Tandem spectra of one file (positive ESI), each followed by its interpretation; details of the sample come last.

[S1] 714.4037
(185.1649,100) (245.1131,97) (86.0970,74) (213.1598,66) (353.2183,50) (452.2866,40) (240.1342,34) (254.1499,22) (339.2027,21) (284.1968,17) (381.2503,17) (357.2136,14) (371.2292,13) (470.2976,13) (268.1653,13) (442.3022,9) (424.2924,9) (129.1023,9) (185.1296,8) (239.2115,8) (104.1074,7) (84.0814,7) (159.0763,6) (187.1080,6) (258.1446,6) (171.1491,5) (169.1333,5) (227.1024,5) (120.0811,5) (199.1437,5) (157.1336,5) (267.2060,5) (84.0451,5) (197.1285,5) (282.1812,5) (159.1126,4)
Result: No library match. No confident formula. Fragments with one fitting formula: 171.1491 C9H19N2O+, 169.1333 C9H17N2O+, 159.0763 C6H11N2O3+, 129.1023 C6H13N2O+, 120.0811 C8H10N+, 104.1074 C5H14NO+, 86.0970 C5H12N+. Possible markers: 86.0970 (leucine or isoleucine immonium). Observed at 3.7 min.

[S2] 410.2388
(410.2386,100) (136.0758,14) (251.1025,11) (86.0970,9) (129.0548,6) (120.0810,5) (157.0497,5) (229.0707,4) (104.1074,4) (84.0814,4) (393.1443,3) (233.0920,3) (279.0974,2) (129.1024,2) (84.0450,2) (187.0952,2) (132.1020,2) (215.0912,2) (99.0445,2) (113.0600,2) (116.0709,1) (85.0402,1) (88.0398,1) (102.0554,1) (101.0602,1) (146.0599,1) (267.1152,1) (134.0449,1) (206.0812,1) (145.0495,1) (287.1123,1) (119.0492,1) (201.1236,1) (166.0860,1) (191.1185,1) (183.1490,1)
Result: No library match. No confident formula. Fragments with one fitting formula: 157.0497 C7H9O4+, 146.0599 C9H8NO+, 145.0495 C6H9O4+, 136.0758 C8H10NO+, 132.1020 C6H14NO2+, 129.1024 C6H13N2O+, 129.0548 C6H9O3+, 120.0810 C8H10N+, 116.0709 C5H10NO2+, 113.0600 C6H9O2+, 104.1074 C5H14NO+, 102.0554 C4H8NO2+, 101.0602 C5H9O2+, 99.0445 C5H7O2+, 88.0398 C3H6NO2+, 86.0970 C5H12N+, 85.0402 C3H5N2O+, 84.0814 C5H10N+, 84.0450 C4H6NO+. Possible markers: 136.0758 (tyrosine immonium), 120.0810 (phenylalanine immonium), 104.1074 (choline). Observed at 3.8 min.

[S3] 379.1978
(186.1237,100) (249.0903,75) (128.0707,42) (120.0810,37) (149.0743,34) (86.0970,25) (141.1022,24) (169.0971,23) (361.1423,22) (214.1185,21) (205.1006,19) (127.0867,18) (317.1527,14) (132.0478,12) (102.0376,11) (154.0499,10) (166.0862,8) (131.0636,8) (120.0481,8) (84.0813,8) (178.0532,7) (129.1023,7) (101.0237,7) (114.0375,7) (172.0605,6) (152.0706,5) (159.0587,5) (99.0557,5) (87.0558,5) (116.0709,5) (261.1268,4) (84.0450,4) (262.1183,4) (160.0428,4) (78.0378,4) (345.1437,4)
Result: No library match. No confident formula. Fragments with one fitting formula: 172.0605 C7H10NO4+, 169.0971 C8H13N2O2+, 154.0499 C7H8NO3+, 152.0706 C8H10NO2+, 141.1022 C7H13N2O+, 129.1023 C6H13N2O+, 128.0707 C6H10NO2+, 127.0867 C6H11N2O+, 120.0810 C8H10N+, 101.0237 C4H5O3+, 86.0970 C5H12N+, 84.0813 C5H10N+. Possible markers: 120.0810 (phenylalanine immonium), 86.0970 (leucine or isoleucine immonium). Observed at 3.8 min.

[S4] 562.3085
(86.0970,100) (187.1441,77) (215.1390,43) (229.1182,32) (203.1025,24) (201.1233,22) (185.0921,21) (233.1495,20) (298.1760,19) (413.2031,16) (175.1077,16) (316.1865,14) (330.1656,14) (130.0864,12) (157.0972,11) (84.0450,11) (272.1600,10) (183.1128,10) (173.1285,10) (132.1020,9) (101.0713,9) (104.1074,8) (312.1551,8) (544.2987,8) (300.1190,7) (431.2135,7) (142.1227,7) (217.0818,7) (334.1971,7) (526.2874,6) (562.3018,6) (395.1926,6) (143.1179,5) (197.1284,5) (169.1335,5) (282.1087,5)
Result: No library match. No confident formula. Fragments with one fitting formula: 173.1285 C8H17N2O2+, 157.0972 C7H13N2O2+, 143.1179 C7H15N2O+, 142.1227 C8H16NO+, 132.1020 C6H14NO2+, 130.0864 C6H12NO2+, 104.1074 C5H14NO+, 101.0713 C4H9N2O+, 86.0970 C5H12N+, 84.0450 C4H6NO+. Possible markers: 86.0970 (leucine or isoleucine immonium). Observed at 3.8 min.

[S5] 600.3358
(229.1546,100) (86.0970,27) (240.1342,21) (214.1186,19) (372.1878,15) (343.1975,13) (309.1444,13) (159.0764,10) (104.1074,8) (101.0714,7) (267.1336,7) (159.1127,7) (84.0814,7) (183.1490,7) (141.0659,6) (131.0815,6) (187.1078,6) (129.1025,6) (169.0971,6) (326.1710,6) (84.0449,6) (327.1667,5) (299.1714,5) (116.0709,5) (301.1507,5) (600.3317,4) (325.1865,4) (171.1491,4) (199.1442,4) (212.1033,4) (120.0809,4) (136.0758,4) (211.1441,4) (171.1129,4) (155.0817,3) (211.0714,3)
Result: C26H46N7O9+; most likely C26H45N7O9 as [M+H]+. No structure assigned. Observed at 3.8 min.
Peaks:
- 600.3317 C26H46N7O9+ precursor
- 372.1878 C15H26N5O6+
- 327.1667 C14H23N4O5+
- 326.1710 C15H24N3O5+
- 309.1444 C15H21N2O5+
- 267.1336 C13H19N2O4+
- 240.1342 C11H18N3O3+
- 229.1546 C11H21N2O3+
- 214.1186 C9H16N3O3+
- 212.1033 C9H14N3O3+
- 199.1442 C10H19N2O2+
- 187.1078 C8H15N2O3+
- 183.1490 C10H19N2O+
- 171.1491 C9H19N2O+
- 169.0971 C8H13N2O2+
- 159.1127 C7H15N2O2+
- 159.0764 C6H11N2O3+
- 141.0659 C6H9N2O2+
- 129.1025 C6H13N2O+
- 116.0709 C5H10NO2+
- 104.1074 C5H14NO+
- 101.0714 C4H9N2O+
- 86.0970 C5H12N+
- 84.0814 C5H10N+
- 84.0449 C4H6NO+

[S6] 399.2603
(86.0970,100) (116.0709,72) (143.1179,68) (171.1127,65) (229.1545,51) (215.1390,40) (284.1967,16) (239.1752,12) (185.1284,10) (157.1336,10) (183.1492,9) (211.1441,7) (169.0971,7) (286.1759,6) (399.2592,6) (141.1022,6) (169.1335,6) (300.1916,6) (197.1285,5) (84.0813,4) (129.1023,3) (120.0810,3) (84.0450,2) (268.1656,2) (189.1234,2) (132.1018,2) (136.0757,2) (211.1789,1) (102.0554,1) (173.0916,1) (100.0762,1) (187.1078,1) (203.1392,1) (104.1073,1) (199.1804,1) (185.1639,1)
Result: Tentatively Ile-Gly-Leu-Pro, CCC(C)C(N)C(=O)NCC(=O)NC(CC(C)C)C(=O)N1CCCC1C(=O)O or a related isomer (C19H34N4O5, [M+H]+). Class: Polypeptides. Observed at 3.9 min.
Peaks:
- 399.2592 C19H35N4O5+ precursor
- 300.1916 C14H26N3O4+
- 286.1759 C13H24N3O4+
- 284.1967 C14H26N3O3+
- 239.1752 C13H23N2O2+
- 229.1545 C11H21N2O3+
- 215.1390 C10H19N2O3+
- 211.1441 C11H19N2O2+
- 197.1285 C10H17N2O2+
- 185.1284 C9H17N2O2+
- 183.1492 C10H19N2O+
- 171.1127 C8H15N2O2+
- 169.1335 C9H17N2O+
- 169.0971 C8H13N2O2+
- 157.1336 C8H17N2O+
- 143.1179 C7H15N2O+
- 141.1022 C7H13N2O+
- 116.0709 C5H10NO2+
- 86.0970 C5H12N+
- 84.0813 C5H10N+

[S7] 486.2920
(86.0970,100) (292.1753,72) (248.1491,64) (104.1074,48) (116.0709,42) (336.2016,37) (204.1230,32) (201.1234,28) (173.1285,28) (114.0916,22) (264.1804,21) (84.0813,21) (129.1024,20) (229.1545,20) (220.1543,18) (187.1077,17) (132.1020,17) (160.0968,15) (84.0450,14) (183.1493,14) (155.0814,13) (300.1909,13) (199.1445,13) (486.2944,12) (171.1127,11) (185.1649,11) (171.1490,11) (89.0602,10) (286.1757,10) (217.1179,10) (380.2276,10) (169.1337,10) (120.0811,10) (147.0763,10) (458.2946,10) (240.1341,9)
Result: Ion formula probably C22H40N5O7+. Observed at 3.9 min.
Peaks:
- 486.2944 C22H40N5O7+ precursor
- 336.2016 C15H30NO7+
- 292.1753 C13H26NO6+
- 286.1757 C13H24N3O4+
- 264.1804 C12H26NO5+
- 248.1491 C11H22NO5+
- 240.1341 C11H18N3O3+
- 229.1545 C11H21N2O3+
- 220.1543 C10H22NO4+
- 217.1179 C9H17N2O4+
- 204.1230 C9H18NO4+
- 201.1234 C9H17N2O3+
- 199.1445 C10H19N2O2+
- 187.1077 C8H15N2O3+
- 185.1649 C10H21N2O+
- 183.1493 C10H19N2O+
- 173.1285 C8H17N2O2+
- 171.1490 C9H19N2O+
- 171.1127 C8H15N2O2+
- 169.1337 C9H17N2O+
- 160.0968 C7H14NO3+
- 155.0814 C7H11N2O2+
- 147.0763 C5H11N2O3+
- 132.1020 C6H14NO2+
- 129.1024 C6H13N2O+
- 120.0811 C8H10N+
- 116.0709 C5H10NO2+
- 114.0916 C6H12NO+
- 104.1074 C5H14NO+
- 89.0602 C4H9O2+
- 86.0970 C5H12N+
- 84.0813 C5H10N+
- 84.0450 C4H6NO+

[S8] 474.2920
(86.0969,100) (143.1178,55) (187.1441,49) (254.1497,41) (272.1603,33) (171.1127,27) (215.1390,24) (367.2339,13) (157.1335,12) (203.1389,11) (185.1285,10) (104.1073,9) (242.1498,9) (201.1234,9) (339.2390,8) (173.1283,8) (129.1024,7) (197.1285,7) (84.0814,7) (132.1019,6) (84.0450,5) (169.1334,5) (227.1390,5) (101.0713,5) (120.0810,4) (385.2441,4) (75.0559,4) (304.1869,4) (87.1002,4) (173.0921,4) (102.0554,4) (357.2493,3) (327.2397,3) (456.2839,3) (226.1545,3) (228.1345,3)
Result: C21H40N5O7+; most likely C21H39N5O7 as [M+H]+. No structure assigned. Observed at 3.9 min.
Peaks:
- 367.2339 C18H31N4O4+
- 272.1603 C12H22N3O4+
- 254.1497 C12H20N3O3+
- 242.1498 C11H20N3O3+
- 227.1390 C11H19N2O3+
- 215.1390 C10H19N2O3+
- 203.1389 C9H19N2O3+
- 201.1234 C9H17N2O3+
- 197.1285 C10H17N2O2+
- 187.1441 C9H19N2O2+
- 185.1285 C9H17N2O2+
- 173.1283 C8H17N2O2+
- 171.1127 C8H15N2O2+
- 169.1334 C9H17N2O+
- 157.1335 C8H17N2O+
- 143.1178 C7H15N2O+
- 132.1019 C6H14NO2+
- 129.1024 C6H13N2O+
- 120.0810 C8H10N+
- 104.1073 C5H14NO+
- 101.0713 C4H9N2O+
- 86.0969 C5H12N+
- 84.0814 C5H10N+
- 84.0450 C4H6NO+

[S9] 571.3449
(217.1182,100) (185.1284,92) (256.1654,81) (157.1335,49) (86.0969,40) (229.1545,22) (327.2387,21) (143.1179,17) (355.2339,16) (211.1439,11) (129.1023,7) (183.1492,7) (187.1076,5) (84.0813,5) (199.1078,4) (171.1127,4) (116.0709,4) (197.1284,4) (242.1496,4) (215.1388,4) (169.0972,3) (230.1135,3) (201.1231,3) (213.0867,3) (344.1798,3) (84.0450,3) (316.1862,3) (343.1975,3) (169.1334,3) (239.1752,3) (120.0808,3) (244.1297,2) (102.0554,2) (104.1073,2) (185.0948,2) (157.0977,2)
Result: Ion formula probably C26H47N6O8+. Another ion of the same compound would help confirm this. Observed at 3.9 min.
Peaks:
- 327.2387 C16H31N4O3+
- 256.1654 C12H22N3O3+
- 229.1545 C11H21N2O3+
- 217.1182 C9H17N2O4+
- 211.1439 C11H19N2O2+
- 199.1078 C9H15N2O3+
- 197.1284 C10H17N2O2+
- 187.1076 C8H15N2O3+
- 185.1284 C9H17N2O2+
- 183.1492 C10H19N2O+
- 171.1127 C8H15N2O2+
- 157.1335 C8H17N2O+
- 143.1179 C7H15N2O+
- 129.1023 C6H13N2O+
- 116.0709 C5H10NO2+
- 86.0969 C5H12N+
- 84.0813 C5H10N+

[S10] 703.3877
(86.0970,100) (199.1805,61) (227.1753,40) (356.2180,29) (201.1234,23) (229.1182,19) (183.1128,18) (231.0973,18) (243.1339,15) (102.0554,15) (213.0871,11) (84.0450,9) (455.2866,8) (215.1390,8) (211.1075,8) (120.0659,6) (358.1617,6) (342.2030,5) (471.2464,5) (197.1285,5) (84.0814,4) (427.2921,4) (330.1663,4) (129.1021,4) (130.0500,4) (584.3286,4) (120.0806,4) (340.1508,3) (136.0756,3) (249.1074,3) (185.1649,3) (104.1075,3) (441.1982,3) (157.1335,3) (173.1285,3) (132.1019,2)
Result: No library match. No confident formula. Fragments with one fitting formula: 120.0659 C4H10NO3+, 102.0554 C4H8NO2+, 86.0970 C5H12N+, 84.0450 C4H6NO+. Possible markers: 86.0970 (leucine or isoleucine immonium). Observed at 3.9 min.

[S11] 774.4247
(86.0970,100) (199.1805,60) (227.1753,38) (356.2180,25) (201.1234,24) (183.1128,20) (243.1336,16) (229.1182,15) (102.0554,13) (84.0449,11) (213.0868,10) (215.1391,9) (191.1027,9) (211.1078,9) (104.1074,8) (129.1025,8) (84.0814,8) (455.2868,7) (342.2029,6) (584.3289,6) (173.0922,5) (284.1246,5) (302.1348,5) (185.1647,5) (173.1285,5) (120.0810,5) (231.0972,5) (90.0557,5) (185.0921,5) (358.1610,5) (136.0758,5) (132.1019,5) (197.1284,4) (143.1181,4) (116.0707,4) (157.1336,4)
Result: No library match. No confident formula. Fragments with one fitting formula: 173.1285 C8H17N2O2+, 173.0922 C7H13N2O3+, 129.1025 C6H13N2O+, 120.0810 C8H10N+, 104.1074 C5H14NO+, 102.0554 C4H8NO2+, 86.0970 C5H12N+, 84.0814 C5H10N+, 84.0449 C4H6NO+. Possible markers: 86.0970 (leucine or isoleucine immonium). Observed at 3.9 min.

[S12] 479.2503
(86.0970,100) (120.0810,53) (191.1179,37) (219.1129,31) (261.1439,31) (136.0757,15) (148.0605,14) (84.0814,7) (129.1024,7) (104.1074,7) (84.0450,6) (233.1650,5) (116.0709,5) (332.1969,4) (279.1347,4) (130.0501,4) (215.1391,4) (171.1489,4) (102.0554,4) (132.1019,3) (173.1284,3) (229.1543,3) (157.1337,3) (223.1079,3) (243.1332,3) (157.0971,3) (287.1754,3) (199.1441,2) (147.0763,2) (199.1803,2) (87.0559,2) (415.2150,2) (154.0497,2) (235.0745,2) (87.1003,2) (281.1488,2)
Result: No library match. No confident formula. Fragments with one fitting formula: 148.0605 C5H10NO4+, 136.0757 C8H10NO+, 129.1024 C6H13N2O+, 120.0810 C8H10N+, 116.0709 C5H10NO2+, 104.1074 C5H14NO+, 86.0970 C5H12N+, 84.0814 C5H10N+, 84.0450 C4H6NO+. Possible markers: 120.0810 (phenylalanine immonium), 86.0970 (leucine or isoleucine immonium). Observed at 3.9 min.

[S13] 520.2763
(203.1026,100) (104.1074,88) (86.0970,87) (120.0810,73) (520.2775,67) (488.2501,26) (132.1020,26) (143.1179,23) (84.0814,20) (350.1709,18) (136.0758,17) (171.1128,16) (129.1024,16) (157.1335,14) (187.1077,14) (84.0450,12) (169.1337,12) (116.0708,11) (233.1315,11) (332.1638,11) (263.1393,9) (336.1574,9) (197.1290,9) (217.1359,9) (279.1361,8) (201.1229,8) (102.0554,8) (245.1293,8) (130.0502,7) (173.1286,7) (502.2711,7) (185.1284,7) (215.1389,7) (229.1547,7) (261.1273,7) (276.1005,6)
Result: C25H38N5O7+; most likely C25H37N5O7 as [M+H]+. No structure assigned. Class: Polypeptides. Observed at 3.9 min.
Peaks:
- 520.2775 C25H38N5O7+ precursor
- 488.2501 C24H34N5O6+
- 350.1709 C17H24N3O5+
- 263.1393 C14H19N2O3+
- 261.1273 C19H17O+
- 245.1293 C14H17N2O2+
- 229.1547 C11H21N2O3+
- 215.1389 C10H19N2O3+
- 203.1026 C8H15N2O4+
- 201.1229 C9H17N2O3+
- 197.1290 C10H17N2O2+
- 187.1077 C8H15N2O3+
- 185.1284 C9H17N2O2+
- 173.1286 C8H17N2O2+
- 171.1128 C8H15N2O2+
- 169.1337 C9H17N2O+
- 157.1335 C8H17N2O+
- 143.1179 C7H15N2O+
- 136.0758 C8H10NO+
- 132.1020 C6H14NO2+
- 130.0502 C5H8NO3+
- 129.1024 C6H13N2O+
- 120.0810 C8H10N+
- 116.0708 C5H10NO2+
- 104.1074 C5H14NO+
- 102.0554 C4H8NO2+
- 86.0970 C5H12N+
- 84.0814 C5H10N+
- 84.0450 C4H6NO+

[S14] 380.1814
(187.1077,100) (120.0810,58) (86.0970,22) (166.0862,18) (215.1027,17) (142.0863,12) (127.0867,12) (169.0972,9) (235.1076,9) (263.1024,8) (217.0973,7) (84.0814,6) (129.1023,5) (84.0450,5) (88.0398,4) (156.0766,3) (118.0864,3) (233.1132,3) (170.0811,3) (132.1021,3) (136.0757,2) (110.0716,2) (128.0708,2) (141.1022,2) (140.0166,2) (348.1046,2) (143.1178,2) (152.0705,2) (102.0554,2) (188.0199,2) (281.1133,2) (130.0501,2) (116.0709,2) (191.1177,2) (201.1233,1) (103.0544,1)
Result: Likely Asp-Val-Phe, CC(C)C(NC(=O)C(N)CC(=O)O)C(=O)NC(Cc1ccccc1)C(=O)O or a close isomer (C18H25N3O6, [M+H]+). Class: Polypeptides. Observed at 3.9 min.
Peaks:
- 263.1024 C13H15N2O4+
- 235.1076 C12H15N2O3+
- 217.0973 C12H13N2O2+
- 215.1027 C9H15N2O4+
- 187.1077 C8H15N2O3+
- 169.0972 C8H13N2O2+
- 166.0862 C9H12NO2+
- 142.0863 C7H12NO2+
- 129.1023 C6H13N2O+
- 127.0867 C6H11N2O+
- 120.0810 C8H10N+
- 88.0398 C3H6NO2+
- 86.0970 C5H12N+
- 84.0814 C5H10N+
- 84.0450 C4H6NO+
Possible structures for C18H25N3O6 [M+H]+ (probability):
- Asp-Val-Phe, CC(C)C(NC(=O)C(N)CC(=O)O)C(=O)NC(Cc1ccccc1)C(=O)O: 0.71
- not listed: 0.29

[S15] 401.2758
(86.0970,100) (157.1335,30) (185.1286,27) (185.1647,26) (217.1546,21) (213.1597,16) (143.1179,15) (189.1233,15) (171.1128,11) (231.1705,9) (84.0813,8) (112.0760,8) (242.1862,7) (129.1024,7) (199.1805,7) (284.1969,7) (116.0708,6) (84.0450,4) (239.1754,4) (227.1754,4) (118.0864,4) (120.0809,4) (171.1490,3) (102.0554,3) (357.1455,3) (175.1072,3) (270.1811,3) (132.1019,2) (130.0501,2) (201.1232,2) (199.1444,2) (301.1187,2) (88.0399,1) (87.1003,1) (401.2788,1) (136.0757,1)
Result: C19H37N4O5+; most likely C19H36N4O5 as [M+H]+. No structure assigned. Observed at 3.9 min.
Peaks:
- 401.2788 C19H37N4O5+ precursor
- 284.1969 C14H26N3O3+
- 242.1862 C12H24N3O2+
- 239.1754 C13H23N2O2+
- 231.1705 C11H23N2O3+
- 227.1754 C12H23N2O2+
- 217.1546 C10H21N2O3+
- 213.1597 C11H21N2O2+
- 199.1805 C11H23N2O+
- 189.1233 C8H17N2O3+
- 185.1647 C10H21N2O+
- 185.1286 C9H17N2O2+
- 171.1128 C8H15N2O2+
- 157.1335 C8H17N2O+
- 143.1179 C7H15N2O+
- 129.1024 C6H13N2O+
- 116.0708 C5H10NO2+
- 112.0760 C6H10NO+
- 86.0970 C5H12N+
- 84.0813 C5H10N+
- 84.0450 C4H6NO+

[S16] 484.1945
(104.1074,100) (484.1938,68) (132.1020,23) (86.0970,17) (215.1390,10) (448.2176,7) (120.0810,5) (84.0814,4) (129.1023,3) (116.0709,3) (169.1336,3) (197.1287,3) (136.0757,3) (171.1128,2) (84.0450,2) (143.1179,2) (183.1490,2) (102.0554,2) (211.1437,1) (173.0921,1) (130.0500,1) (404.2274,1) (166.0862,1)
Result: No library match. No confident formula. Fragments with one fitting formula: 132.1020 C6H14NO2+, 104.1074 C5H14NO+, 86.0970 C5H12N+. Possible markers: 104.1074 (choline). Observed at 3.9 min.

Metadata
Source given for the study: environmental samples
MS platform: Q Exactive
Run details: material: seawater dissolved organic matter; extract: PPL solid-phase extraction; setting: sea foam; method: positive mode
Study: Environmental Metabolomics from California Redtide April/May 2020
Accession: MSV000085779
